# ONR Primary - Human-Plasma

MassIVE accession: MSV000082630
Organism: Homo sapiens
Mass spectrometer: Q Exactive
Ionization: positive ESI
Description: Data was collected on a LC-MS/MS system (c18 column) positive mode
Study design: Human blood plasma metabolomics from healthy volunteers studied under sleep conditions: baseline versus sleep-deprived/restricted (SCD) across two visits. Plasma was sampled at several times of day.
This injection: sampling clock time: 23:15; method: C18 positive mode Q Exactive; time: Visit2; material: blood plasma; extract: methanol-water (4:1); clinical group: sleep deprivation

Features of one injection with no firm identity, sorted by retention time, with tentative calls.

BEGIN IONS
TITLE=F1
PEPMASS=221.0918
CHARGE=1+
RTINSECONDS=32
90.055 32 C3H8NO2+
94.065 3
95.060 10 C5H7N2+
116.034 7 C4H6NO3+
124.076 5 C7H10NO+ (loss of C4H3NO2)
130.065 20 C9H8N+ (loss of C2H5NO3)
132.045 8 C8H6NO+ (loss of C3H7NO2)
157.076 10 C10H9N2+ (loss of CH2O2 + H2O)
158.060 37 C10H8NO+ (loss of CH5NO2)
175.087 100 C10H11N2O+ (loss of CH2O2)
176.090 4
176.118 11
184.097 7
202.107 8
221.092 19 precursor
END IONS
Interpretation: Tentatively Oxindolylalanine, NC(CC1C(=O)Nc2ccccc21)C(=O)O (C11H12N2O3, [M+H]+). (p = 0.56).
Possible structures for C11H12N2O3 [M+H]+ (probability): 0.56 Oxindolylalanine, NC(CC1C(=O)Nc2ccccc21)C(=O)O; 0.04 2-(3-amino-2-oxo-3,4-dihydro-1H-quinolin-4-yl)acetic acid, NC1C(=O)Nc2ccccc2C1CC(=O)O; 0.04 2-amino-3-(3-hydroxyindol-3-yl)propanoic acid, NC(CC1(O)C=Nc2ccccc21)C(=O)O; 0.04 O=C(O)C1CC2(O)c3ccccc3NC2N1; 0.32 something else

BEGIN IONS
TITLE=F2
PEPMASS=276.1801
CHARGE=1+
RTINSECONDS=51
55.953 5
57.049 5
70.018 5
85.028 100 C4H5O2+
103.039 9 C4H7O3+
115.075 7 C6H11O2+
122.026 6
145.050 12 C6H9O4+
152.969 7
174.102 23
201.190 7
224.825 6
253.796 6
276.180 48 precursor
END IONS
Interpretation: Ion formula C13H26NO5+; adduct and structure open. This scan alone may not settle the call. (p = 0.98)

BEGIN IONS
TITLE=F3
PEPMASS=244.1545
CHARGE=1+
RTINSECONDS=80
54.665 5
72.671 6
83.548 5
85.028 100 C4H5O2+
95.171 6
141.594 5
185.080 12 C9H13O4+ (loss of C3H9N)
187.717 6
206.474 7
244.154 12 precursor
END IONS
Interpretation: Ion formula C12H22NO4+; adduct and structure open. (p = 0.99)

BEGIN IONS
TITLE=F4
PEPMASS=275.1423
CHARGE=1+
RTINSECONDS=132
86.006 17 C3H4NS+
93.070 6 C7H9+
97.011 19 C5H5S+
103.039 3 C4H7O3+
111.989 3
126.910 3
132.012 28 C4H6NO2S+
135.080 20 C9H11O+
141.073 4 C8H13S+
151.058 6 C9H11S+
154.122 30 C9H16NO+
169.068 16 C9H13OS+
195.084 6 C11H15OS+ (loss of CH8N2O2)
212.111 31 C11H18NOS+ (loss of CH5NO2)
229.137 17 C11H21N2OS+ (loss of CH2O2)
230.121 14 C11H20NO2S+ (loss of CH3NO)
258.115 32 C12H20NO3S+ (loss of NH3)
275.142 100 precursor
END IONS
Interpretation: Likely formula C12H22N2O3S ([M+H]+, ion C12H23N2O3S+). (p = 0.80).
Possible structures for C12H22N2O3S [M+H]+ (probability): 0.13 NC(=O)CCCCCCCC1NC(C(=O)O)CS1 (in silico); 0.87 something else

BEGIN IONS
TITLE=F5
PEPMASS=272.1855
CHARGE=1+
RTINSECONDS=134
58.066 100 C3H8N+
66.978 5
71.003 5
84.081 6 C5H10N+
84.960 8
96.871 5
114.040 5
123.117 35 C9H15+
140.142 7
192.911 7
210.922 6
272.186 69 precursor
END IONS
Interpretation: Ion formula probably C14H26NO4+. This scan alone may not settle the call. (p = 0.84).
Possible structures for C14H25NO4 [M+H]+ (probability): 0.05 COC(=O)CCC(=O)OC1CC(C)(C)NC(C)(C)C1; 0.03 CC1(C)CC(OC(=O)CCCC(=O)O)CC(C)(C)N1; 0.03 CC(CC(=O)OC1CC(C)(C)NC(C)(C)C1)C(=O)O; 0.89 something else

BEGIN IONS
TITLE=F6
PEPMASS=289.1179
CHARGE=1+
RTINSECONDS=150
51.954 5
62.965 6
74.904 6
90.977 37
107.911 6
108.935 6
125.897 7
187.087 32 C11H11N2O+
217.097 79 C12H13N2O2+ (loss of C3H4O2)
243.114 9 C14H15N2O2+ (loss of CH2O2)
289.118 100 precursor
END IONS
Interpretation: Ion formula C15H17N2O4+; adduct and structure open. This scan alone may not settle the call. (p = 0.95)

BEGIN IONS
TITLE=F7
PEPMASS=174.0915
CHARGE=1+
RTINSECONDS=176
59.050 72 C3H7O+
91.909 8
91.914 9
92.058 6
151.938 10
174.091 100 precursor
END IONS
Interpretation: Ion formula probably C11H12NO+. (p = 0.88)

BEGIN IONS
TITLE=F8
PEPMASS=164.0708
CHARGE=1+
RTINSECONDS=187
91.054 4 C7H7+ (loss of C2H3NO2)
94.075 4
100.024 36
118.035 5
118.065 8 C8H8N+ (loss of CH2O2)
119.085 5
120.081 44 C8H10N+ (loss of CO2)
132.890 4
136.076 27 C8H10NO+ (loss of CO)
139.982 5
140.029 19
144.146 4
164.070 100 precursor
END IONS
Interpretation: Likely formula C9H9NO2 ([M+H]+, ion C9H10NO2+). (p = 0.84)

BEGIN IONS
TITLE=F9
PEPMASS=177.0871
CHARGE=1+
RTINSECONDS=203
56.050 5 C3H6N+
58.065 3
60.045 100 C2H6NO+
90.055 6 C3H8NO2+ (loss of C3H5NO2)
91.054 3
102.055 16 C4H8NO2+ (loss of C2H5NO2)
119.049 14
131.082 4
159.077 6 C6H11N2O3+ (loss of H2O)
177.089 4 precursor
END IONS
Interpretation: Tentatively H-ser-ala-oh, CC(NC(=O)C(N)CO)C(=O)O or a related isomer (C6H12N2O4, [M+H]+). (p = 0.67).
Possible structures for C6H12N2O4 [M+H]+ (probability): 0.67 H-ser-ala-oh, CC(NC(=O)C(N)CO)C(=O)O; 0.33 something else

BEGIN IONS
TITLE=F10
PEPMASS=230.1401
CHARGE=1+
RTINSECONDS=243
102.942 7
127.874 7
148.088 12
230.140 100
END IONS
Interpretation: Ion formula probably C12H16N5+. This scan alone may not settle the call.

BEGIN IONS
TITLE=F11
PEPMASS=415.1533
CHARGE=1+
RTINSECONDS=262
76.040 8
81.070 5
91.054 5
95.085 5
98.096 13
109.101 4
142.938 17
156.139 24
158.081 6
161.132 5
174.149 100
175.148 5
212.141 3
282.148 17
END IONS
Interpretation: Candidate ion formulas, none certain: C21H24ClN4O3+ (91% of fragment height). By mass alone: 174.149 C9H20NO2+, 158.081 C7H12NO3+, 156.139 C9H18NO+, 98.096 C6H12N+, 95.085 C7H11+, 91.054 C7H7+, 76.040 C2H6NO2+.

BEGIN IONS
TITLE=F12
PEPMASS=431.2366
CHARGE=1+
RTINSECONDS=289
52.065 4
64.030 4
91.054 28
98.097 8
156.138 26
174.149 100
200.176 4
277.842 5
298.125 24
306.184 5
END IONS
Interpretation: By mass alone: 174.149 C9H20NO2+, 156.138 C9H18NO+, 98.097 C6H12N+, 91.054 C7H7+. Possible markers: 91.054 (benzyl or tropylium).

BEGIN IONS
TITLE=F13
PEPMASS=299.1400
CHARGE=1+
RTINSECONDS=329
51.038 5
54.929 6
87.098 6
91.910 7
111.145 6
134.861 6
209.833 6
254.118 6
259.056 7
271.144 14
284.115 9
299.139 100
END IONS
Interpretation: Ion formula probably C17H19N2O3+. This scan alone may not settle the call.

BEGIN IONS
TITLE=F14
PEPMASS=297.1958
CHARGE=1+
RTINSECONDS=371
57.070 3
71.086 2
84.960 2
91.054 100 C7H7+ benzyl/tropylium
92.058 3
95.085 2
106.065 2
120.081 18 C8H10N+
158.928 2
163.086 2
181.101 9 C14H13+
198.127 34 C14H16N+ (piece *N(Cc1ccccc1)Cc1ccccc1)
204.933 4
214.918 2
232.929 26
241.133 32 C15H17N2O+ (piece *NC(=O)N(Cc1ccccc1)Cc1ccccc1)
250.938 15
287.826 2
297.195 21 precursor
END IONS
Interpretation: Likely 1,1-dibenzyl-3-tert-butylurea, CC(C)(C)NC(=O)N(Cc1ccccc1)Cc1ccccc1 (C19H24N2O, [M+H]+). (p = 0.76).
Possible structures for C19H24N2O [M+H]+ (probability): 0.76 1,1-dibenzyl-3-tert-butylurea, CC(C)(C)NC(=O)N(Cc1ccccc1)Cc1ccccc1; 0.24 something else

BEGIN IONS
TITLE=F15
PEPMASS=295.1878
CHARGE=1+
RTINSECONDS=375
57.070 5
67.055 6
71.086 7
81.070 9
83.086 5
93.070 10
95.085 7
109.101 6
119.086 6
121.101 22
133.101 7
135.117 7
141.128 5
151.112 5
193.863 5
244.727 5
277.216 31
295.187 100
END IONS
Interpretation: By mass alone: 141.128 C9H17O+, 109.101 C8H13+, 95.085 C7H11+, 93.070 C7H9+, 83.086 C6H11+, 81.070 C6H9+, 71.086 C5H11+, 67.055 C5H7+.

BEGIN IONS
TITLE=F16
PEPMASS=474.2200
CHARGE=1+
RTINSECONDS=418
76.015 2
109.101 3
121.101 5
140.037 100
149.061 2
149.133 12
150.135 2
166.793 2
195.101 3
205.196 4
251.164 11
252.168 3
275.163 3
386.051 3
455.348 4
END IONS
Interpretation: By mass alone: 149.133 C11H17+, 121.101 C9H13+.
